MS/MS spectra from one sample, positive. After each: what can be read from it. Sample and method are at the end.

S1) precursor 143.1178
143.118 (8) = C7H15N2O+ (precursor); 120.023 (13); 103.054 (9); 98.060 (4) = C5H8NO+ (loss of C2H7N); 86.096 (100) = C5H12N+ (loss of C2H3NO); 84.960 (24); 83.930 (4); 75.056 (8) = C2H7N2O+ (loss of C5H8); 72.081 (3); 69.070 (15) = C5H9+ (loss of C2H6N2O).
Best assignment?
Ion C7H15N2O+, likely [M+H]+ of C7H14N2O; structure open. Estimated probability 0.84. Eluted at 34 s.

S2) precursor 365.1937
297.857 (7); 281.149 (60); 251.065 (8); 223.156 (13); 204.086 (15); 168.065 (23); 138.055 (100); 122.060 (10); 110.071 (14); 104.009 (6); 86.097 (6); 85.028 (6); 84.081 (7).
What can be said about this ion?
Small ions: 138.055 C7H8NO2+, 122.060 C7H8NO+, 110.071 C5H8N3+, 86.097 C5H12N+, 85.028 C4H5O2+, 84.081 C5H10N+. Formula: undetermined. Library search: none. Eluted at 34 s.

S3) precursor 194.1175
194.117 (100) = C11H16NO2+ (precursor); 188.924 (16); 170.914 (3); 167.034 (3); 153.054 (10); 149.060 (2); 147.883 (2); 135.044 (61) = C8H7O2+ (loss of C3H9N); 125.060 (3) = C7H9O2+ (loss of C4H7N); 118.997 (2); 111.043 (2); 107.049 (2); 76.893 (2); 58.066 (17) = C3H8N+.
What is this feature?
[M]+ of C11H16NO2; a weak lead is (4-carboxyphenyl)methyl-trimethylazanium, C[N+](C)(C)Cc1ccc(C(=O)O)cc1 or something close to it. Estimated probability 0.51. Eluted at 35 s.
Ranked candidates for C11H16NO2 [M]+: (4-carboxyphenyl)methyl-trimethylazanium, C[N+](C)(C)Cc1ccc(C(=O)O)cc1 (0.38); (3-carboxyphenyl)methyl-trimethylazanium, C[N+](C)(C)Cc1cccc(C(=O)O)c1 (0.03); none of these (0.59)

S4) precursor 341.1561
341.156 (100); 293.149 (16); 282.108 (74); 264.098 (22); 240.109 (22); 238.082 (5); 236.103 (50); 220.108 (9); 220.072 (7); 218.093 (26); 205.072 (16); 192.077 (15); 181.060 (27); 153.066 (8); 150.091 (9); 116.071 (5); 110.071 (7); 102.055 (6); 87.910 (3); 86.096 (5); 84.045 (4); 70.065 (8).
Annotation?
Small ions: 116.071 C5H10NO2+, 110.071 C5H8N3+, 102.055 C4H8NO2+, 86.096 C5H12N+, 70.065 C4H8N+. Tentative formulas, best first: C13H21N6O5+ 0.25. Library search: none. Eluted at 35 s.

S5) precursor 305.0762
305.077 (81) = C14H13N2O6+ (precursor); 287.068 (3); 215.081 (23) = C12H11N2O2+ (loss of C2H2O4); 199.050 (13) = C11H7N2O2+; 190.050 (55) = C10H8NO3+; 189.066 (12) = C10H9N2O2+; 187.087 (13) = C11H11N2O+; 173.042 (3); 172.039 (100) = C10H6NO2+; 144.044 (26) = C9H6NO+; 116.049 (14) = C8H6N+; 86.096 (4).
What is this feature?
[M+H]+ of C14H12N2O6; a weak lead is 2-(2-oxo-1,2-dihydroquinoline-4-carboxamido)succinic acid, O=C(O)CC(NC(=O)c1cc(O)nc2ccccc12)C(=O)O or something close to it. Likely class: Carboxylic acids and derivatives. Estimated probability 0.50. Eluted at 37 s.
Ranked candidates for C14H12N2O6 [M+H]+: 2-(2-oxo-1,2-dihydroquinoline-4-carboxamido)succinic acid, O=C(O)CC(NC(=O)c1cc(O)nc2ccccc12)C(=O)O (0.25); none of these (0.75)

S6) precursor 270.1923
270.192 (100) = C12H24N5O2+ (precursor); 253.166 (15) = C12H21N4O2+ (loss of NH3); 212.148 (5); 211.144 (87) = C11H19N2O2+ (loss of CH5N3); 183.149 (32) = C10H19N2O+ (loss of C2H5N3O); 98.060 (3).
Best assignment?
[M+H]+ of C12H23N5O2; a weak lead is cyclo(L-Leu-Arg), CC(C)CC1NC(=O)C(CCCNC(=N)N)NC1=O or something close to it. Likely class: Carboxylic acids and derivatives. Estimated probability 0.51. Eluted at 41 s.
Ranked candidates for C12H23N5O2 [M+H]+: cyclo(L-Leu-Arg), CC(C)CC1NC(=O)C(CCCNC(=N)N)NC1=O (0.36); CCC(C)C1NC(=O)C(CCCNC(=N)N)NC1=O (in silico) (0.08); none of these (0.56)

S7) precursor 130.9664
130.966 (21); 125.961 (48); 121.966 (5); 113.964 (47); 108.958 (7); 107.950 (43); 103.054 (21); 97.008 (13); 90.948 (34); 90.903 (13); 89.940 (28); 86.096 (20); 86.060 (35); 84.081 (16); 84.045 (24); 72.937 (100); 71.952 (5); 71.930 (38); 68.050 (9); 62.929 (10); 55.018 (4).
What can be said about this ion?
Reads as inorganic or metal-containing ion. Estimated probability 0.80. Eluted at 41 s.

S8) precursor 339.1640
339.163 (100) = C13H24N4NaO5+ (precursor); 313.842 (4); 237.171 (4) = C12H21N4O+; 226.080 (91) = C7H13N3NaO4+; 192.220 (4); 155.043 (18) = C4H8N2NaO3+; 91.912 (6).
What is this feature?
Ion C13H24N4NaO5+, likely [M+Na]+ of C13H24N4O5; structure open. A better scan would help confirm this. Estimated probability 0.72. Eluted at 42 s.

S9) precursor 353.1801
353.179 (100) = C14H26N4NaO5+ (precursor); 254.111 (62) = C9H17N3NaO4+ (loss of C5H9NO); 208.105 (6) = C8H15N3NaO2+; 155.043 (36) = C4H8N2NaO3+; 82.065 (5) = C5H8N+; 66.024 (4).
Identity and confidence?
[M+Na]+ of C14H26N4O5; a weak lead is Asn-Val-Val, CC(C)C(NC(=O)C(NC(=O)C(N)CC(N)=O)C(C)C)C(=O)O or something close to it. Likely class: Polypeptides. Estimated probability 0.67. Eluted at 43 s.
Ranked candidates for C14H26N4O5 [M+Na]+: Asn-Val-Val, CC(C)C(NC(=O)C(NC(=O)C(N)CC(N)=O)C(C)C)C(=O)O (0.67); none of these (0.33)

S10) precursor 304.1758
304.176 (100) = C15H22N5O2+ (precursor); 287.150 (16) = C15H19N4O2+ (loss of NH3); 250.846 (3); 245.152 (4); 245.128 (95) = C14H17N2O2+ (loss of CH5N3); 244.145 (6) = C14H18N3O+ (loss of CH4N2O); 217.134 (30) = C13H17N2O+ (loss of C2H5N3O); 200.107 (4); 173.056 (5); 145.061 (5); 132.102 (7) = C6H14NO2+; 127.050 (4); 98.060 (6) = C5H8NO+; 86.096 (21) = C5H12N+; 82.065 (3); 60.056 (4).
Identity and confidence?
Likely N=C(N)NCCCC1NC(=O)C(Cc2ccccc2)NC1=O or a close isomer (C15H21N5O2, [M+H]+). Likely class: Carboxylic acids and derivatives. Estimated probability 0.71. Eluted at 46 s.
Ranked candidates for C15H21N5O2 [M+H]+: N=C(N)NCCCC1NC(=O)C(Cc2ccccc2)NC1=O (0.71); none of these (0.29)

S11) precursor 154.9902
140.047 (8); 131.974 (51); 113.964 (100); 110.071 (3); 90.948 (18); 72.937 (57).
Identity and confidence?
Reads as inorganic or metal-containing ion. Estimated probability 0.80. Eluted at 49 s.

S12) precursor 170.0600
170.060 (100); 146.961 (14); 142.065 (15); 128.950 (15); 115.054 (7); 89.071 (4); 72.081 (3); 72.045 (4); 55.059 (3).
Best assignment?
Composition C11H8NO+; not identified further. Eluted at 51 s.

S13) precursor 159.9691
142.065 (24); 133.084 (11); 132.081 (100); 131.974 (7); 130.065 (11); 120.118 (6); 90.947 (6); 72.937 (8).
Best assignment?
Reads as inorganic or metal-containing ion. A better scan would help confirm this. Estimated probability 0.78. Eluted at 54 s.

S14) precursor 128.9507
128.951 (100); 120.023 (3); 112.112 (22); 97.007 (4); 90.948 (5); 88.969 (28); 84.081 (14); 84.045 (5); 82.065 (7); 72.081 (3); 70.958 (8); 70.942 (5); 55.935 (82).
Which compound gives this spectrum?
Reads as inorganic or metal-containing ion. Estimated probability 0.80. Eluted at 59 s.

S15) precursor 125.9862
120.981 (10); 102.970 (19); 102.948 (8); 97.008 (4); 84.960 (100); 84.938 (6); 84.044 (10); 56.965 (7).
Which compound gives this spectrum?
Reads as calcium adduct ion (CaC3H4NO2+). Estimated probability 0.65. Eluted at 63 s.

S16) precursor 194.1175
194.117 (100) = C11H16NO2+ (precursor); 188.925 (2); 135.044 (62) = C8H7O2+ (loss of C3H9N); 58.066 (17) = C3H8N+.
What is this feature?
[M]+ of C11H16NO2; best candidate, uncertain: (4-carboxyphenyl)methyl-trimethylazanium, C[N+](C)(C)Cc1ccc(C(=O)O)cc1. Estimated probability 0.58. Eluted at 65 s.
Ranked candidates for C11H16NO2 [M]+: (4-carboxyphenyl)methyl-trimethylazanium, C[N+](C)(C)Cc1ccc(C(=O)O)cc1 (0.58); (3-carboxyphenyl)methyl-trimethylazanium, C[N+](C)(C)Cc1cccc(C(=O)O)c1 (0.06); none of these (0.36)

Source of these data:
Sample origin: Mus musculus
Acquired on: Q Exactive
Material: feces
Time: day 48
Social defeat: SD
Setting: normal light:dark cycle
Method: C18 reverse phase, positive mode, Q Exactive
Strain: C57BL/6N
Latitude and longitude as deposited: 40.10 N, 107.25 W
Treatment: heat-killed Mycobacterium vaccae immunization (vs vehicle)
Data set: ONR Primary - Stool
Repository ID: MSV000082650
